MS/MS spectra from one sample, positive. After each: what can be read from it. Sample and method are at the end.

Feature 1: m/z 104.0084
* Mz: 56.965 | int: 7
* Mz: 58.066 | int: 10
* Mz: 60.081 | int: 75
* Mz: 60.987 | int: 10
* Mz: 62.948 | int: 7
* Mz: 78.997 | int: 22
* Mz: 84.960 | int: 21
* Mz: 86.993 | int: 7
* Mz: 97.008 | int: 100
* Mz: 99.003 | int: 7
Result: Unassigned. tR 0.2 min.

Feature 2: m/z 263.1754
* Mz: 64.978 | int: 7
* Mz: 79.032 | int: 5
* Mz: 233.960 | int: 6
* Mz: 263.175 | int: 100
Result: Best ion formula, uncertain: C15H23N2O2+. tR 2.6 min.

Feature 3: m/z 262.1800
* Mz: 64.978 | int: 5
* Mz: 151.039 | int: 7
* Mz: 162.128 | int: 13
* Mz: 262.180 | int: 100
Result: Ion C16H24NO2+, likely [M+H]+ of C16H23NO2; structure open. Confidence 0.74. tR 2.8 min.
Fragment ions: 262.180: C16H24NO2+ precursor; 162.128: C11H16N+ (C5H8O2 lost)

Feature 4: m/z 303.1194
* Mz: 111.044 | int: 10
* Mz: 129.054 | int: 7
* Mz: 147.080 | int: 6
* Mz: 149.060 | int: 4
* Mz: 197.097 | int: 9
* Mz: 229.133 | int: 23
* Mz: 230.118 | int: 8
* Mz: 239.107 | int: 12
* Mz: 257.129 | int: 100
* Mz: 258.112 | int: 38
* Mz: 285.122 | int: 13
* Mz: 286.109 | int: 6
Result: Small ions: 129.054 C6H9O3+, 111.044 C6H7O2+. tR 3.3 min.

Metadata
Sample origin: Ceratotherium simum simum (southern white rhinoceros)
MS platform: Q Exactive
Extract: methanol-water (1:1)
Latitude and longitude as deposited: 32.88 N, 117.23 W
Setting: zoo
Health: healthy
Material: feces
Method: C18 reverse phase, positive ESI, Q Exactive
Sex: female
Title: SD Zoo - Rhino fecal samples 2019
Keywords: Rhino, fecal
